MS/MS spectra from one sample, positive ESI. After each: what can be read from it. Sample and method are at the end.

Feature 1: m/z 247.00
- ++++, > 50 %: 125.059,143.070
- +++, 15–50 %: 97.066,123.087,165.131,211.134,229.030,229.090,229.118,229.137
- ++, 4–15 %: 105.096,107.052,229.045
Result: Reads as inorganic or metal-containing ion. This scan alone may not settle the call. Retention time: 453 s.

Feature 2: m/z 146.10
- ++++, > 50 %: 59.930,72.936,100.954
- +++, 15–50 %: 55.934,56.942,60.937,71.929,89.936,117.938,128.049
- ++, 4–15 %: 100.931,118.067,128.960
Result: Reads as inorganic or metal-containing ion. Retention time: 454 s.

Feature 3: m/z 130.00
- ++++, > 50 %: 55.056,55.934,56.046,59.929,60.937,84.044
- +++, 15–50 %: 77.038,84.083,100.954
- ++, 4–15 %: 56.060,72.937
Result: Reads as inorganic or metal-containing ion. This scan alone may not settle the call. Retention time: 452 s.

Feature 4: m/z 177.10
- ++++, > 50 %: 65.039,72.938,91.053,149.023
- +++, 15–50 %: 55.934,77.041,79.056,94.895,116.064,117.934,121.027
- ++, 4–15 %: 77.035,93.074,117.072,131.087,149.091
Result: Reads as inorganic or metal-containing ion. This scan alone may not settle the call. Retention time: 455 s.

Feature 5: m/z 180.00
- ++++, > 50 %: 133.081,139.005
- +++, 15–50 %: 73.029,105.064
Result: Reads as inorganic or metal-containing ion. This scan alone may not settle the call. Retention time: 453 s.

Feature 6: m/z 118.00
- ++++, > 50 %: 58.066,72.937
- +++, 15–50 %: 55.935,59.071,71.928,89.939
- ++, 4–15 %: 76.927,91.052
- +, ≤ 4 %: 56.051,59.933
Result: Reads as inorganic or metal-containing ion. Retention time: 455 s.

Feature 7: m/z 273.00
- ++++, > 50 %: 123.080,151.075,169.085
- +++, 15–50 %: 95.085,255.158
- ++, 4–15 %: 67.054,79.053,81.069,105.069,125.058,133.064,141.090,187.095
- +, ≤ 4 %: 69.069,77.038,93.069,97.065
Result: Small ions: 67.054 C5H7+. No formula scored well. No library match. Retention time: 453 s.

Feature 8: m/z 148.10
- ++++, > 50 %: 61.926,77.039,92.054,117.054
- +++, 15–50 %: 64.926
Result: Reads as inorganic or metal-containing ion. This scan alone may not settle the call. Retention time: 454 s.

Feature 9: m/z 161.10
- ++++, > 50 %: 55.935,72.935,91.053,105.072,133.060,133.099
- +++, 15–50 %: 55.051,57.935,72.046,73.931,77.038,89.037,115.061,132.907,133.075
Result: Reads as inorganic or metal-containing ion. This scan alone may not settle the call. Retention time: 455 s.

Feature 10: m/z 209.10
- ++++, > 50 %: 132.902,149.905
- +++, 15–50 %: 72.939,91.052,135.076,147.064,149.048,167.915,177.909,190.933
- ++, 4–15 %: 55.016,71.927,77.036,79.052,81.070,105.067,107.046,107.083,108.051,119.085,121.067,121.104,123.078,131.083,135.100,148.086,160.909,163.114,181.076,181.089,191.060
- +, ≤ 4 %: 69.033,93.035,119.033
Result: Reads as inorganic or metal-containing ion. This scan alone may not settle the call. Retention time: 453 s.

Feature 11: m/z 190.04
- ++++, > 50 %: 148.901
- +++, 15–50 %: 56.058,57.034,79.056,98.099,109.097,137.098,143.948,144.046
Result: Reads as inorganic or metal-containing ion. This scan alone may not settle the call. Retention time: 454 s.

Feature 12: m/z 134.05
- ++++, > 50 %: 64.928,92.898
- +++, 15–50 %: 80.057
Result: Reads as inorganic or metal-containing ion. This scan alone may not settle the call. Retention time: 454 s.

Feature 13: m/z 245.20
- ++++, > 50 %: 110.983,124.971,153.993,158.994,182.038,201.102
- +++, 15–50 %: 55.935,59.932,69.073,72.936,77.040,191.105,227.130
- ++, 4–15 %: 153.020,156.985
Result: Reads as inorganic or metal-containing ion. This scan alone may not settle the call. Retention time: 453 s.

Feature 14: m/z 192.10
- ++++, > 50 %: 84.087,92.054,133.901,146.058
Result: Reads as inorganic or metal-containing ion. This scan alone may not settle the call. Retention time: 454 s.

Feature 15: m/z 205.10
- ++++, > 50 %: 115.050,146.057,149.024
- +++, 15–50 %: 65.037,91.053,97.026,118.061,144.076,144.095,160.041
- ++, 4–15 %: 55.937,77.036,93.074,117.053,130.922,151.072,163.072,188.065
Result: Reads as inorganic or metal-containing ion. This scan alone may not settle the call. Retention time: 455 s.

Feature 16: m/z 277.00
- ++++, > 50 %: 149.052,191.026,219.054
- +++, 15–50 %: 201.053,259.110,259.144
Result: Reads as inorganic or metal-containing ion. This scan alone may not settle the call. Retention time: 455 s.

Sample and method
Species: Mus musculus
Instrument: ABI Sciex 5600 TripleTOF
This injection: material: serum; genotype: wild type; treatment: none (chow diet)
Dataset: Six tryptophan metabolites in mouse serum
